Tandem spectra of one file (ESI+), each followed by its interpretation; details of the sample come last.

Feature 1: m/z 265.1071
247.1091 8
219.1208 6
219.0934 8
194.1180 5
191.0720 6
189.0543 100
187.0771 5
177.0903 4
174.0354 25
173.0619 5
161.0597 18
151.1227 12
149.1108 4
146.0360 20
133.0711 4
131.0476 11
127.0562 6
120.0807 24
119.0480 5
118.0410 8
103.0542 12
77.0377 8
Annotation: Mass differences fit C6H10O5 to 103.0542. By mass alone: 120.0807 C8H10N+, 103.0542 C8H7+. RT 719 s.

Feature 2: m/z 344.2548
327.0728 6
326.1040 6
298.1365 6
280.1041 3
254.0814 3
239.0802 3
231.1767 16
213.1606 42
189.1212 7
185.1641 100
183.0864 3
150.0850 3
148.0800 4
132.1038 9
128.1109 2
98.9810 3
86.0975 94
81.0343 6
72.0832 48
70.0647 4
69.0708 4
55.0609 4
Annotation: By mass alone: 86.0975 C5H12N+, 81.0343 C5H5O+. RT 719 s.

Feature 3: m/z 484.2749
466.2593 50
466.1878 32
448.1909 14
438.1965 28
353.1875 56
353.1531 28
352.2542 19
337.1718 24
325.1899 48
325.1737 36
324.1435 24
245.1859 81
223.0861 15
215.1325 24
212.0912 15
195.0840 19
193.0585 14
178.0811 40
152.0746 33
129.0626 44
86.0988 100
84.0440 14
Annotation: Ion formula probably C22H38N5O7+. This scan alone may not settle the call. Confidence 0.77. RT 721 s.
Fragment ions: 84.0440 C4H6NO+; 215.1325 C14H17NO+•; 223.0861 C14H11N2O+; 245.1859 C12H25N2O3+; 325.1737 C11H25N4O7+ (loss of C11H13N); 337.1718 C12H25N4O7+ (loss of C10H13N); 352.2542 C14H34N5O5+ (loss of C8H4O2); 353.1875 C21H25N2O3+ (loss of CH13N3O4)

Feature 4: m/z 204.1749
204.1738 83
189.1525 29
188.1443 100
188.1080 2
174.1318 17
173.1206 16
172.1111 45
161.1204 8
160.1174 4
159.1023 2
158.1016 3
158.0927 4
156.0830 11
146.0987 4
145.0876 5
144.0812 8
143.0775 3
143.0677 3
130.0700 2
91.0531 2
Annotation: Ion formula probably C14H22N+. This spectrum alone may not be enough to confirm it. Confidence 0.66. RT 721 s.
Fragment ions: 188.1443 C13H18N+ (loss of CH4); 189.1525 C13H19N+•; 204.1738 C14H22N+ precursor

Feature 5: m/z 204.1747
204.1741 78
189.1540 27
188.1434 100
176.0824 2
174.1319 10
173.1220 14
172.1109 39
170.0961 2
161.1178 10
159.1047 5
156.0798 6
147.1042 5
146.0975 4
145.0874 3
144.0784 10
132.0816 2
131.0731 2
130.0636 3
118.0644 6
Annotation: Ion formula probably C14H22N+. This spectrum alone may not be enough to confirm it. Confidence 0.72. RT 723 s.
Fragment ions: 118.0644 C8H8N+ (loss of C6H14); 188.1434 C13H18N+ (loss of CH4); 204.1741 C14H22N+ precursor

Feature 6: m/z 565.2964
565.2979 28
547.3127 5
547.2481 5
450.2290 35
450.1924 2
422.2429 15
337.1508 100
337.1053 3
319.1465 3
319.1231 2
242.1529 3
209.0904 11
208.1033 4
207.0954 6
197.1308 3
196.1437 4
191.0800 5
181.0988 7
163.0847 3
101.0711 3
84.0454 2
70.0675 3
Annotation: Ion C26H41N6O8+, likely [M+H]+ of C26H40N6O8; structure open. Confidence 0.80. RT 723 s.
Possible structures for C26H40N6O8 [M+H]+ (probability): CCC(C)C(NC(=O)C(CCC(N)=O)NC(=O)C1CCCN1C(=O)C1CCC(=O)N1)C(=O)N1CCCC1C(=O)O (in silico) 13%; CC(C)CC(NC(=O)C(CCC(N)=O)NC(=O)C1CCCN1C(=O)C1CCC(=O)N1)C(=O)N1CCCC1C(=O)O (in silico) 4%; something else 83%
Fragment ions: 181.0988 C9H13N2O2+; 208.1033 C5H14N5O4+; 337.1508 C15H21N4O5+; 565.2979 C26H41N6O8+ precursor

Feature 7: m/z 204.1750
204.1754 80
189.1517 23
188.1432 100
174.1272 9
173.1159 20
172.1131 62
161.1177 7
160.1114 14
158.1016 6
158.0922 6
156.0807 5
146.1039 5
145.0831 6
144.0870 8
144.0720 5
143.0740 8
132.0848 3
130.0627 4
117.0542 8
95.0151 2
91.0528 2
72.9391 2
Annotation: Ion formula probably C14H22N+. This spectrum alone may not be enough to confirm it. Confidence 0.75. RT 724 s.
Fragment ions: 160.1114 C11H14N+ (loss of C3H8); 174.1272 C12H16N+ (loss of C2H6); 188.1432 C13H18N+ (loss of CH4); 189.1517 C13H19N+•; 204.1754 C14H22N+ precursor

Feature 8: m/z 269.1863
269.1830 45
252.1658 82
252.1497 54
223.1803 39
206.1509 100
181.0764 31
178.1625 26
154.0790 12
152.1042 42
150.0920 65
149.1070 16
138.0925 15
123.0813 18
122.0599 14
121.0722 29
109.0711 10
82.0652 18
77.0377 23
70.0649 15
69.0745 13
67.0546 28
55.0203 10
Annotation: Ion formula probably C14H25N2O3+. This ion alone may not settle the call. RT 725 s.

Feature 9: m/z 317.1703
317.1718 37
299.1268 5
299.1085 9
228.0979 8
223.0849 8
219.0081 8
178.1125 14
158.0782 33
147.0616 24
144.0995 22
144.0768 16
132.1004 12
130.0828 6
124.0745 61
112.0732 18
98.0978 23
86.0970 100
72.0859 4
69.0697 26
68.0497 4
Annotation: By mass alone: 98.0978 C6H12N+, 86.0970 C5H12N+, 69.0697 C5H9+. RT 725 s.

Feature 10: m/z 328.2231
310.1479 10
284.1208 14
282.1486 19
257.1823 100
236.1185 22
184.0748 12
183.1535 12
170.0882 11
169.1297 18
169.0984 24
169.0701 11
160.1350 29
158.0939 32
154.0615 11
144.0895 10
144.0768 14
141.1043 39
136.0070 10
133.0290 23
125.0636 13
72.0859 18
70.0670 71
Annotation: Ion formula probably C16H30N3O4+. Much of the strong signal is not assigned to this ion. RT 725 s.

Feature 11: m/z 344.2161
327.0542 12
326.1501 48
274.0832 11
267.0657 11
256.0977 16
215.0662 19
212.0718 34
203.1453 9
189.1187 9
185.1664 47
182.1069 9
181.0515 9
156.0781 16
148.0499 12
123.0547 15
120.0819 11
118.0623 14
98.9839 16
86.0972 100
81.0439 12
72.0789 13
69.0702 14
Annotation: By mass alone: 120.0819 C8H10N+, 86.0972 C5H12N+, 69.0702 C5H9+. RT 725 s.

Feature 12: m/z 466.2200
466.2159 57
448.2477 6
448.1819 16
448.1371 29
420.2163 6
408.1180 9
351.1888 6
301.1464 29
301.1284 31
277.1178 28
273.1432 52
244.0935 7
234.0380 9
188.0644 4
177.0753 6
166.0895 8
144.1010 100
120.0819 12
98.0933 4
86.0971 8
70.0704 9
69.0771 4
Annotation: By mass alone: 120.0819 C8H10N+, 86.0971 C5H12N+. RT 725 s.

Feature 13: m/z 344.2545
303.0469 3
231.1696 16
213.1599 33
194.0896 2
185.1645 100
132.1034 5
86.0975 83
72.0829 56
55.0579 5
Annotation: Tentatively Val-Leu-Ile, CCC(C)C(NC(=O)C(CC(C)C)NC(=O)C(N)C(C)C)C(=O)O or a related isomer (C17H33N3O4, [M+H]+). Likely class: Polypeptides. Confidence 0.52. RT 728 s.
Possible structures for C17H33N3O4 [M+H]+ (probability): Val-Ile-Ile, CCC(C)C(NC(=O)C(NC(=O)C(N)C(C)C)C(C)CC)C(=O)O 6%; Val-Ile-Leu, CCC(C)C(NC(=O)C(N)C(C)C)C(=O)NC(CC(C)C)C(=O)O 4%; Val-Leu-Ile, CCC(C)C(NC(=O)C(CC(C)C)NC(=O)C(N)C(C)C)C(=O)O 3%; something else 87%
Fragment ions: 86.0975 C5H12N+; 132.1034 C6H14NO2+; 185.1645 C10H21N2O+ (loss of C7H13NO3); 213.1599 C11H21N2O2+ (loss of C6H13NO2); 231.1696 C11H23N2O3+ (loss of C6H11NO)

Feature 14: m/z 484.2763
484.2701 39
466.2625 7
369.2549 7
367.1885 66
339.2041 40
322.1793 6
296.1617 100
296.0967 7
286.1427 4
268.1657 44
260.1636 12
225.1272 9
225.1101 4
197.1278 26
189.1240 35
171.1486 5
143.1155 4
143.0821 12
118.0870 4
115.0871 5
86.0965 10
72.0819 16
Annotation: Ion formula probably C22H38N5O7+. Confidence 0.80. RT 728 s.
Possible structures for C22H37N5O7 [M+H]+ (probability): CC(C)CC(NC(=O)CNC(=O)C(C)NC(=O)C(CC(C)C)NC(=O)C1CCC(=O)N1)C(=O)O (in silico) 11%; something else 89%
Fragment ions: 72.0819 C4H10N+; 86.0965 C5H12N+; 115.0871 C5H11N2O+; 143.0821 C6H11N2O2+; 189.1240 C8H17N2O3+; 225.1272 C16H17O+; 268.1657 C13H22N3O3+; 296.1617 C14H22N3O4+ (loss of C8H16N2O3); 339.2041 C16H27N4O4+ (loss of C6H11NO3); 367.1885 C18H27N2O6+ (loss of C4H11N3O)

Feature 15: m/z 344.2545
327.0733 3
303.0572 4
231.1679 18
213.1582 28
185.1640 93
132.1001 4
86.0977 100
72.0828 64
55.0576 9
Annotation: Ion formula probably C17H34N3O4+. This spectrum alone may not be enough to confirm it. Confidence 0.52. RT 729 s.
Fragment ions: 86.0977 C5H12N+; 185.1640 C10H21N2O+ (loss of C7H13NO3)

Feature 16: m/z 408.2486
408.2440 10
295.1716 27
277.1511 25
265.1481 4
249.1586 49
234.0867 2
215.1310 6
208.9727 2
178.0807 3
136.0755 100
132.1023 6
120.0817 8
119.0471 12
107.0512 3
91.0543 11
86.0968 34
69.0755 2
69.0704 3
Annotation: Tentatively Tyr-Leu-Ile, CCC(C)C(NC(=O)C(CC(C)C)NC(=O)C(N)Cc1ccc(O)cc1)C(=O)O or a related isomer (C21H33N3O5, [M+H]+). Confidence 0.52. RT 729 s.
Possible structures for C21H33N3O5 [M+H]+ (probability): Tyr-Leu-Leu, CC(C)CC(NC(=O)C(CC(C)C)NC(=O)C(N)Cc1ccc(O)cc1)C(=O)O 4%; Tyr-Leu-Ile, CCC(C)C(NC(=O)C(CC(C)C)NC(=O)C(N)Cc1ccc(O)cc1)C(=O)O 4%; Neurotensin 11-13, CCC(C)C(NC(=O)C(N)Cc1ccc(O)cc1)C(=O)NC(CC(C)C)C(=O)O 3%; Leu-Tyr-Ile, CCC(C)C(NC(=O)C(Cc1ccc(O)cc1)NC(=O)C(N)CC(C)C)C(=O)O 3%; something else 86%
Fragment ions: 86.0968 C5H12N+; 91.0543 C7H7+; 119.0471 C6H5N3+•; 120.0817 C8H10N+; 132.1023 C6H14NO2+; 136.0755 C8H10NO+; 249.1586 C14H21N2O2+ (loss of C7H13NO3); 295.1716 C20H23O2+ (loss of CH11N3O3)

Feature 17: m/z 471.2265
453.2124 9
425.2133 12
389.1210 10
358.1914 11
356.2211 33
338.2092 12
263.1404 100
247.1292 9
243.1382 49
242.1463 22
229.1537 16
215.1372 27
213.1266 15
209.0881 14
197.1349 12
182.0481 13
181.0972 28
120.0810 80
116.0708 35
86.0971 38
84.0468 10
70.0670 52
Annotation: By mass alone: 120.0810 C8H10N+, 116.0708 C5H10NO2+, 86.0971 C5H12N+. RT 730 s.

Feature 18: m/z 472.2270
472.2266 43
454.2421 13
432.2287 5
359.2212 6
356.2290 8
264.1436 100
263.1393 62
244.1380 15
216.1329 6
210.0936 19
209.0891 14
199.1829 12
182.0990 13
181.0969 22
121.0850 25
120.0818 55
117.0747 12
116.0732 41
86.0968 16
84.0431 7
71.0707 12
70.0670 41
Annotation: By mass alone: 120.0818 C8H10N+, 86.0968 C5H12N+. RT 735 s.

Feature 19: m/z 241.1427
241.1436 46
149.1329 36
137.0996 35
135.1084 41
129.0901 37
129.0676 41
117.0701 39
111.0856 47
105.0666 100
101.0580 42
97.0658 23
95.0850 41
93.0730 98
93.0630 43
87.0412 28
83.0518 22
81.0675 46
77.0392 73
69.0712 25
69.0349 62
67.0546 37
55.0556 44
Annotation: Ion formula probably C13H21O4+. Much of the strong signal is not assigned to this ion. RT 740 s.

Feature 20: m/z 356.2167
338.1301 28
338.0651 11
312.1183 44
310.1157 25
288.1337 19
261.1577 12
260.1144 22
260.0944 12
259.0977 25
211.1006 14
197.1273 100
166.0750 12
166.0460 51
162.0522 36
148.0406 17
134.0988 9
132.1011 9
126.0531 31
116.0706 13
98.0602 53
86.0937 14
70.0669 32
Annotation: Ion formula probably C17H30N3O5+. RT 742 s.

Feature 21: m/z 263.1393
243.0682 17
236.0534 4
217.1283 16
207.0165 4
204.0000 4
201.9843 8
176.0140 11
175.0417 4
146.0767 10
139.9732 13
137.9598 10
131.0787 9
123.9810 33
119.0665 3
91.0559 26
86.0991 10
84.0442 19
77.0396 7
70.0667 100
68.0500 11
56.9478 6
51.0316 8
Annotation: The ion is C14H19N2O3+. This scan alone may not settle the call. Much of the strong signal is not assigned to this ion. RT 743 s.

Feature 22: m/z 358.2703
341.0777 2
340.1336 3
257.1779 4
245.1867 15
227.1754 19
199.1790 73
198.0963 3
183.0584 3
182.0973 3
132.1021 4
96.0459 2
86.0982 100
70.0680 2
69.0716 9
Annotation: Ion formula probably C18H36N3O4+. This spectrum alone may not be enough to confirm it. RT 744 s.

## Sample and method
Source given for the study: vinegar
Instrument: Agilent 5977B,  TripleTOF5600
Sample: material: commercial vinegar
Dataset: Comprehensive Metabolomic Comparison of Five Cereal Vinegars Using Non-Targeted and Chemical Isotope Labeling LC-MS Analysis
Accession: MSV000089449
